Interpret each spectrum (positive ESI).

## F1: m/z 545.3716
143.107  100% C8H15O2+ / 89.060  40% / 545.370  25% C30H49N4O5+ (precursor) / 133.086  21% / 103.039  16% C4H7O3+ / 144.110  13% / 298.129  12% / 87.044  12% C4H7O2+ / 73.029  10% C3H5O2+ / 177.112  7% / 175.119  5% C6H15N4O2+ / 80.055  5% / 158.092  5% C6H12N3O2+ / 70.065  5% C4H8N+
Identity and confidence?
C30H49N4O5+; most likely C30H48N4O5 as [M+H]+. No structure assigned. A better scan would help confirm this. Confidence 0.72. tR 4.5 min.

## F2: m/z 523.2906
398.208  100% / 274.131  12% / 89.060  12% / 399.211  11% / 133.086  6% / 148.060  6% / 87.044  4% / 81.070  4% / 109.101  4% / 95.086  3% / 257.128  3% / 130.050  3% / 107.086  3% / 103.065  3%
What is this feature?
Ion formula probably C23H48NaO9S+. The call may need more than this one scan. Much of the strong signal is not assigned to this ion. tR 4.5 min.

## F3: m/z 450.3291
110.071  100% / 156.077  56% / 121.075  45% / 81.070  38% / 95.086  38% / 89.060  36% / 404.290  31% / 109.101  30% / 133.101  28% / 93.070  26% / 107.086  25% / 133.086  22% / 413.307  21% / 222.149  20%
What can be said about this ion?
By mass alone: 156.077 C6H10N3O2+, 121.075 C7H9N2+, 110.071 C5H8N3+, 109.101 C8H13+, 107.086 C8H11+, 95.086 C7H11+, 93.070 C7H9+, 89.060 C4H9O2+, 81.070 C6H9+. Commonly read as 110.071 (histidine immonium), 89.060 (polyethylene glycol unit), though other structures fit. No formula scored well. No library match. tR 4.4 min.

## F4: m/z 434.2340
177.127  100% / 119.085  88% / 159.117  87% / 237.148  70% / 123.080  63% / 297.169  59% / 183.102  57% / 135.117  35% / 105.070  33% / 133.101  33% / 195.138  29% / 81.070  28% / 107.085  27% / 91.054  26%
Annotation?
By mass alone: 159.117 C12H15+, 135.117 C10H15+, 123.080 C8H11O+, 119.085 C9H11+, 107.085 C8H11+, 105.070 C8H9+, 91.054 C7H7+, 81.070 C6H9+. Commonly read as 91.054 (benzyl or tropylium), though other structures fit. No formula scored well. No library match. tR 4.5 min.

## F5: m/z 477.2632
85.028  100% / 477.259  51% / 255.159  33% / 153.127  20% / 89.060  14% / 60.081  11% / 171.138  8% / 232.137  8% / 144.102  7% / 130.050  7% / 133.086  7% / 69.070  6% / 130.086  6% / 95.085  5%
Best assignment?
By mass alone: 171.138 C10H19O2+, 153.127 C10H17O+, 144.102 C7H14NO2+, 130.086 C6H12NO2+, 130.050 C5H8NO3+, 89.060 C4H9O2+, 85.028 C4H5O2+, 69.070 C5H9+, 60.081 C3H10N+. Commonly read as 85.028 (the acylcarnitine marker), though other structures fit. No formula scored well. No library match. tR 4.2 min.

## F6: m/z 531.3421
460.306  100% C27H42NO5+ / 531.347  28% C30H47N2O6+ (precursor) / 89.058  15% / 461.309  11% / 415.320  11% C27H43O3+ / 442.296  9% C27H40NO4+ / 133.083  7% / 388.285  7% C24H38NO3+ / 414.301  6% C26H40NO3+ / 416.324  6% / 156.074  6% / 89.064  5% / 110.069  4% / 87.042  4%
What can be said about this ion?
Ion formula probably C30H47N2O6+. A better scan would help confirm this. Confidence 0.84. tR 4.3 min.

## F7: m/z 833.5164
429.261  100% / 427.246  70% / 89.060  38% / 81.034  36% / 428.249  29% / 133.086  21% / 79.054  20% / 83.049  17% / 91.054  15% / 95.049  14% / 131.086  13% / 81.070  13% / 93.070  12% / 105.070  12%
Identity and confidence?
By mass alone: 131.086 C10H11+, 105.070 C8H9+, 95.049 C6H7O+, 93.070 C7H9+, 91.054 C7H7+, 89.060 C4H9O2+, 83.049 C5H7O+, 81.070 C6H9+, 81.034 C5H5O+, 79.054 C6H7+. Commonly read as 91.054 (benzyl or tropylium), 89.060 (polyethylene glycol unit), though other structures fit. No formula scored well. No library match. tR 4.4 min.

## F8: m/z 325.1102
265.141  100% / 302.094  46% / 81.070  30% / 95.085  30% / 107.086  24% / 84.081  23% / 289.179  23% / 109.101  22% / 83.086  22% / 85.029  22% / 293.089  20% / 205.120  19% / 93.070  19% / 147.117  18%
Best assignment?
By mass alone: 147.117 C11H15+, 109.101 C8H13+, 107.086 C8H11+, 95.085 C7H11+, 93.070 C7H9+, 85.029 C4H5O2+, 84.081 C5H10N+, 83.086 C6H11+, 81.070 C6H9+. Commonly read as 84.081 (lysine or pipecolate immonium), though other structures fit. No formula scored well. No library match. tR 4.7 min.

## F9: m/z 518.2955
142.939  100% / 103.039  74% C4H7O3+ / 147.044  58% C9H7O2+ / 231.138  50% C15H19O2+ / 87.044  30% C4H7O2+ / 275.164  26% C17H23O3+ / 437.254  24% C24H37O7+ / 483.258  23% C25H39O9+ / 128.071  21% / 131.070  21% C6H11O3+ / 89.060  18% C4H9O2+ / 447.294  13% C23H43O8+ / 129.091  13% C7H13O2+ / 351.217  13% C20H31O5+
Annotation?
Composition C25H44NO10+; not identified further. Confidence 0.92. tR 4.6 min.

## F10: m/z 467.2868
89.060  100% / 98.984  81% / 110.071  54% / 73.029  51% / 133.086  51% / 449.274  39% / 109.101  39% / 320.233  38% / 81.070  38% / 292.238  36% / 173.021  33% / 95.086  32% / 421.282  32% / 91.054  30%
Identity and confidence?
Mass differences fit CH2O2 to 421.282. By mass alone: 110.071 C5H8N3+, 109.101 C8H13+, 95.086 C7H11+, 91.054 C7H7+, 89.060 C4H9O2+, 81.070 C6H9+, 73.029 C3H5O2+. Commonly read as 110.071 (histidine immonium), 91.054 (benzyl or tropylium), 89.060 (polyethylene glycol unit), though other structures fit. No formula scored well. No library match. tR 4.2 min.

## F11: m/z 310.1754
264.170  100% C14H22N3O2+ / 310.175  78% C15H24N3O4+ (precursor) / 179.082  49% C9H11N2O2+ / 251.125  16% / 151.087  14% C8H11N2O+ / 197.095  12% C12H11N3+• / 286.932  12% / 231.102  12% C14H15O3+ / 292.164  10% / 81.070  9% C6H9+ / 291.122  9% / 259.097  8% / 273.185  8% / 217.087  8% C13H13O3+
Annotation?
C15H24N3O4+; most likely C15H23N3O4 as [M+H]+. No structure assigned. Confidence 0.71. tR 4.4 min.

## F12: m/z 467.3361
110.071  100% / 229.142  69% / 156.077  45% / 109.101  39% C8H13+ / 395.295  38% C27H39O2+ / 413.305  36% C27H41O3+ / 81.070  34% C6H9+ / 89.060  31% / 95.086  30% C7H11+ / 420.285  28% C25H40O5+• / 107.085  26% C8H11+ / 369.242  26% C24H33O3+ / 377.285  24% C27H37O+ / 93.070  24% C7H9+
Annotation?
C27H47O6+; most likely C27H46O6 as [M+H]+. No structure assigned. A better scan would help confirm this. Confidence 0.75. tR 4.2 min.

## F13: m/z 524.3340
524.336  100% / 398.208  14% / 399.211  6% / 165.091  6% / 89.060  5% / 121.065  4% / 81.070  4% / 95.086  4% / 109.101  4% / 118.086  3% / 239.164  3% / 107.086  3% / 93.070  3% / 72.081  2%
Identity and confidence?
By mass alone: 121.065 C8H9O+, 118.086 C5H12NO2+, 109.101 C8H13+, 107.086 C8H11+, 95.086 C7H11+, 93.070 C7H9+, 89.060 C4H9O2+, 81.070 C6H9+, 72.081 C4H10N+. Commonly read as 89.060 (polyethylene glycol unit), though other structures fit. No formula scored well. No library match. tR 4.6 min.

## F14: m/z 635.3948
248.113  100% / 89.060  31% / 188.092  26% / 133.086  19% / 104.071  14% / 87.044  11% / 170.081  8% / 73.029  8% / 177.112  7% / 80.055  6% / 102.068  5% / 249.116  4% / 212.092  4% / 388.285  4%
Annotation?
By mass alone: 170.081 C8H12NO3+, 104.071 C4H10NO2+, 89.060 C4H9O2+, 87.044 C4H7O2+, 73.029 C3H5O2+. Commonly read as 89.060 (polyethylene glycol unit), though other structures fit. No formula scored well. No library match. tR 4.4 min.

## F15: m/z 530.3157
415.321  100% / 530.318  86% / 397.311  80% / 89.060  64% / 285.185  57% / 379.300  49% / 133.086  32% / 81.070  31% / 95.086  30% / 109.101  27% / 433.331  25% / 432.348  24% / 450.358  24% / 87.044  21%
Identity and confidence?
Mass differences fit SO3 to 450.358. By mass alone: 109.101 C8H13+, 95.086 C7H11+, 89.060 C4H9O2+, 87.044 C4H7O2+, 81.070 C6H9+. Commonly read as 89.060 (polyethylene glycol unit), though other structures fit. No formula scored well. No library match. tR 4.6 min.

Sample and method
Organism or sample type: Homo sapiens
Acquired on: Q Exactive
Study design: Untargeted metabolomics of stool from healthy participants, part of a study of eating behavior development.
Clinical group: healthy
Extract: ethanol-water (9:1)
Method: C18 RP-UHPLC, Q Exactive, positive mode
Material: stool
Study: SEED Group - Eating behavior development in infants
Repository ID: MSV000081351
